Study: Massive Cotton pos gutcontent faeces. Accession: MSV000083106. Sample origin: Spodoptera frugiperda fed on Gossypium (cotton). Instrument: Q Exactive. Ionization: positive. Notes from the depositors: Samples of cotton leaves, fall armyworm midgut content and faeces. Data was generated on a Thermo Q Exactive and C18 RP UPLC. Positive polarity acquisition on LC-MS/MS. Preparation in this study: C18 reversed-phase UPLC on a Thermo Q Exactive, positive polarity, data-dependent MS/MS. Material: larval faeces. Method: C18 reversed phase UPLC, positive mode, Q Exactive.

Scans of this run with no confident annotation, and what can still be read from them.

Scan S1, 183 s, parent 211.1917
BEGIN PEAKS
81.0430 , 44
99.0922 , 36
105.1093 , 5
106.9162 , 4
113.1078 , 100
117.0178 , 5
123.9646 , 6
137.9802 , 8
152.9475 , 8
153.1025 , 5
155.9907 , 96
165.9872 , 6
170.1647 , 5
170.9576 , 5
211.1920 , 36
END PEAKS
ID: Ion formula C11H23N4+; adduct and structure open. This ion alone may not settle the call.

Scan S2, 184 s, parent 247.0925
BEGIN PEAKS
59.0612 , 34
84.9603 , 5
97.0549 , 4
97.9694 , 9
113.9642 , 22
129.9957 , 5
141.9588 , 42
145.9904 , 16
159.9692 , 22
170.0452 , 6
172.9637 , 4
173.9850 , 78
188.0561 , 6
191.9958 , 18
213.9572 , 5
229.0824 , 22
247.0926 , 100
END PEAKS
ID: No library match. No formula scored well. Precursor loses H2O to 229.0824. Small ions: 170.0452 C7H8NO4+.

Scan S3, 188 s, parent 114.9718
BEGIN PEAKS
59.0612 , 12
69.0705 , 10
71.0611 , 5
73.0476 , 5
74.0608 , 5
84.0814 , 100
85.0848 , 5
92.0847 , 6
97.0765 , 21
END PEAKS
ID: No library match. No formula scored well.

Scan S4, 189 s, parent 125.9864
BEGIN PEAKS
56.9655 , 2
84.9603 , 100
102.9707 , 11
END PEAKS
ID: Likely calcium adduct ion: CaC3H4NO2+. Estimated probability 0.65.

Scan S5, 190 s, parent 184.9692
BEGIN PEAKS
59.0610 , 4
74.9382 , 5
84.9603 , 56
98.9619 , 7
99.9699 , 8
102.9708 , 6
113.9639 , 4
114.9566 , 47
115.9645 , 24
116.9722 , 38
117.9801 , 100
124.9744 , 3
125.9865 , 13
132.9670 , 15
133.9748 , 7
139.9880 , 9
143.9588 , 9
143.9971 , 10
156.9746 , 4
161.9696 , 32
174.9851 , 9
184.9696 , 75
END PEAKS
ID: Reads as inorganic or metal-containing ion. Estimated probability 0.80.

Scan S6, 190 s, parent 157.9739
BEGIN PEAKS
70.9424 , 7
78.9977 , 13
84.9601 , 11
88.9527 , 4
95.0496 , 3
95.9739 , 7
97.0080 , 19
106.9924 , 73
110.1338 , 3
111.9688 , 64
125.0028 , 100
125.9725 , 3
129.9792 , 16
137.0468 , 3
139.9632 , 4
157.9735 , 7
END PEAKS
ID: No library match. No formula scored well. Precursor loses CO to 129.9792, CH2O2 to 111.9688.

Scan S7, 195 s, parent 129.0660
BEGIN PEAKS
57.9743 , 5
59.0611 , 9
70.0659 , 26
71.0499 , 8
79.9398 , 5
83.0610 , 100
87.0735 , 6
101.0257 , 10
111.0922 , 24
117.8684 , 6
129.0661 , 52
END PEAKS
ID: Ion C5H9N2O2+, likely [M+H]+ of C5H8N2O2; structure open. Estimated probability 0.73.
Assigned peaks: 129.0661: precursor | 83.0610: C4H7N2+ (CH2O2 lost) | 71.0499: C4H7O+ (CH2N2O lost) | 70.0659: C4H8N+ (CHNO2 lost) | 59.0611: C2H7N2+ (C3H2O2 lost)

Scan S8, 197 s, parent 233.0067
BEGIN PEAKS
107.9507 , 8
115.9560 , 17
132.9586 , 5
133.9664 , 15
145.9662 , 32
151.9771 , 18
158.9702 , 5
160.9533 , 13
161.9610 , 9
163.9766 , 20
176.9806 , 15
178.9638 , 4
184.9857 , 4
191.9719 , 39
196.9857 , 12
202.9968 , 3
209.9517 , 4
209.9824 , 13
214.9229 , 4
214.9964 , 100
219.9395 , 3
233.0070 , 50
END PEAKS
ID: Reads as inorganic or metal-containing ion. Estimated probability 0.65.

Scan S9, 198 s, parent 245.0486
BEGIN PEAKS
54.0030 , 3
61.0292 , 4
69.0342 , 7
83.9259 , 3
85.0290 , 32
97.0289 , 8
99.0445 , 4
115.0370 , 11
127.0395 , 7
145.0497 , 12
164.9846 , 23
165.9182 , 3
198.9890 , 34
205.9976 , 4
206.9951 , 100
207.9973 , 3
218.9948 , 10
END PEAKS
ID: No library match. No formula scored well. Small ions: 127.0395 C6H7O3+, 97.0289 C5H5O2+, 85.0290 C4H5O2+, 69.0342 C4H5O+.

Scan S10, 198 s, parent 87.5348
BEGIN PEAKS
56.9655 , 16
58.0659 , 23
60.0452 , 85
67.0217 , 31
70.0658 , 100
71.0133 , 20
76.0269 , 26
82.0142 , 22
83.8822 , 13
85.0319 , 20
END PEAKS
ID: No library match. No formula scored well.

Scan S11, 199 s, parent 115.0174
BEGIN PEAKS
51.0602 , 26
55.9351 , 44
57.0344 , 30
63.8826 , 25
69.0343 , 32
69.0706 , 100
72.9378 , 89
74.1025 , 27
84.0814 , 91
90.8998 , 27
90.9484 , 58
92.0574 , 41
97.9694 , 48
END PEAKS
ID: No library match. No formula scored well.

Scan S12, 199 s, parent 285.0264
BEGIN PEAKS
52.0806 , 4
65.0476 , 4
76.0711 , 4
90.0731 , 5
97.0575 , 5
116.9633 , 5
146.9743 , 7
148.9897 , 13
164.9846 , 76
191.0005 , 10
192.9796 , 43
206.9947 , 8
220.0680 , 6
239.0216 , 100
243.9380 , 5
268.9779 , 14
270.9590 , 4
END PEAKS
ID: Likely iron adduct ion: FeC7H17O8+. Estimated probability 0.75.

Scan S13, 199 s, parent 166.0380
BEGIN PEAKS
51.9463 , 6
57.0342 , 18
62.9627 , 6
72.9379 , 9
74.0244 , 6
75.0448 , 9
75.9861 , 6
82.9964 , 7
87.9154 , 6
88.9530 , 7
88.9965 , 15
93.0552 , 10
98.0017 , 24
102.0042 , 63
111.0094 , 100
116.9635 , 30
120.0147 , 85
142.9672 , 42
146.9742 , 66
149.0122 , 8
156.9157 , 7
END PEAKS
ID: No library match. No formula scored well. Small ions: 93.0552 C3H9O3+, 75.0448 C3H7O2+, 74.0244 C2H4NO2+, 57.0342 C3H5O+.

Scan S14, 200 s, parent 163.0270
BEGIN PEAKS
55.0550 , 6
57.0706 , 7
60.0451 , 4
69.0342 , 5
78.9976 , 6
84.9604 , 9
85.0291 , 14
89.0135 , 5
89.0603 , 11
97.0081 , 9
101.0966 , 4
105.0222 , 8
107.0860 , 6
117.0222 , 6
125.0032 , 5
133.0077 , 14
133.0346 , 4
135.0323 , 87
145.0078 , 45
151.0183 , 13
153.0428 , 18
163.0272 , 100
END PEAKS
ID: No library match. No formula scored well. Precursor loses CO to 135.0323. Small ions: 85.0291 C4H5O2+, 69.0342 C4H5O+.

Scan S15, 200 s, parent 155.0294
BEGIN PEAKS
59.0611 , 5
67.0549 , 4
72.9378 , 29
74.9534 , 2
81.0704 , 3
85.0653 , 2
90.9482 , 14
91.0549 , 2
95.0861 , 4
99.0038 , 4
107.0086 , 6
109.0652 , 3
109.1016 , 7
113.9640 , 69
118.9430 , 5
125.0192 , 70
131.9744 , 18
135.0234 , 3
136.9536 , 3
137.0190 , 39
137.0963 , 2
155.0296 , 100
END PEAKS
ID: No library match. No formula scored well. Precursor loses H2O to 137.0190, CH2O to 125.0192. Small ions: 67.0549 C5H7+.

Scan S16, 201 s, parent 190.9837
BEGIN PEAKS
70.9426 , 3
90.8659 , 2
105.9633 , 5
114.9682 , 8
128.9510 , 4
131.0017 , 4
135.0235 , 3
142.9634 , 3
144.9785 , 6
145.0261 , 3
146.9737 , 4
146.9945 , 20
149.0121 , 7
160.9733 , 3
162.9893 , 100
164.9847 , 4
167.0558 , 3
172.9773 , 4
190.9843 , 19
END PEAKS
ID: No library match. No formula scored well. Precursor loses CO to 162.9893, CO2 to 146.9945.

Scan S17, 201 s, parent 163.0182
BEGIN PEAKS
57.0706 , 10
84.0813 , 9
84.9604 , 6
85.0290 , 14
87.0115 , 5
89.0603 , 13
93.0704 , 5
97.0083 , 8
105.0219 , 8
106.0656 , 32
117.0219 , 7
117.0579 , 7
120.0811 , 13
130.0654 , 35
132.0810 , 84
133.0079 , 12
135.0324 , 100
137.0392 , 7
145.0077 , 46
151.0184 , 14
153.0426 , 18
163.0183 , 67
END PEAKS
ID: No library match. No formula scored well. Precursor loses H2O to 145.0077, CH2O to 133.0079. Small ions: 85.0290 C4H5O2+.

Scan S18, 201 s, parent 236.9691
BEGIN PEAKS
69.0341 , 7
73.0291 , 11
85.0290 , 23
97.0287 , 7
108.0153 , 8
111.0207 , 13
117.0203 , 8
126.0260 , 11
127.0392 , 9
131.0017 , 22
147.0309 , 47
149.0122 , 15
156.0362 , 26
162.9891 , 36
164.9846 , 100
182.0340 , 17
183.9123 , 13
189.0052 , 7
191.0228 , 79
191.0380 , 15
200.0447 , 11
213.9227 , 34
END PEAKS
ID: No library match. No formula scored well. Small ions: 97.0287 C5H5O2+, 85.0290 C4H5O2+, 69.0341 C4H5O+.

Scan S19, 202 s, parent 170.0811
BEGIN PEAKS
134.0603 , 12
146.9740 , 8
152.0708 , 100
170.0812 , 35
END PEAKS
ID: Likely pyridoxine, Cc1ncc(CO)c(CO)c1O (C8H11NO3, [M+H]+). Estimated probability 0.89.
Structure candidates for C8H11NO3 [M+H]+, most likely first: pyridoxine, Cc1ncc(CO)c(CO)c1O, p=0.89 | none of these, p=0.11
Assigned peaks: 170.0812: precursor | 152.0708: C8H10NO2+ (H2O lost) | 134.0603: C8H8NO+ (2 H2O lost)

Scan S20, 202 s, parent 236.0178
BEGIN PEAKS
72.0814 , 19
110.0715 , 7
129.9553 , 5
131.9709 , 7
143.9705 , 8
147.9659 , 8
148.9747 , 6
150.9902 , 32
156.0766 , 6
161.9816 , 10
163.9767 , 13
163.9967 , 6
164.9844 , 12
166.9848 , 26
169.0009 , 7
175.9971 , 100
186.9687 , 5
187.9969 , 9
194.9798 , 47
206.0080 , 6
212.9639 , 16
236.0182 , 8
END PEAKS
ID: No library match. No formula scored well. Precursor loses C2H4O2 to 175.9971.

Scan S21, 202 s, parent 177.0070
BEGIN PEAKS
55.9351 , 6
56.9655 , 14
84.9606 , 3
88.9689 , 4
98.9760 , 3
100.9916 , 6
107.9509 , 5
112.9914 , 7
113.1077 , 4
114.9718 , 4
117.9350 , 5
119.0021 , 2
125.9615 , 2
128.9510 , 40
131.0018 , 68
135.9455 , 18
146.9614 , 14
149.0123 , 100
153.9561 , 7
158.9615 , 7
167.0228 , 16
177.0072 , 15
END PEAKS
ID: Reads as inorganic or metal-containing ion. Estimated probability 0.80.

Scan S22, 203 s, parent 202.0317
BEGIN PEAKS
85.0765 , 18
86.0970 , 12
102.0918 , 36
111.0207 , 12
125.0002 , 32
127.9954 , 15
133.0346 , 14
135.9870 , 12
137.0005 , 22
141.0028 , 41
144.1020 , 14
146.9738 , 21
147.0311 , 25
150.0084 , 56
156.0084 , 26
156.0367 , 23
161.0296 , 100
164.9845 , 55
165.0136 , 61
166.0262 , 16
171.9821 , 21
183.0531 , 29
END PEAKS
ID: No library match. No formula scored well.
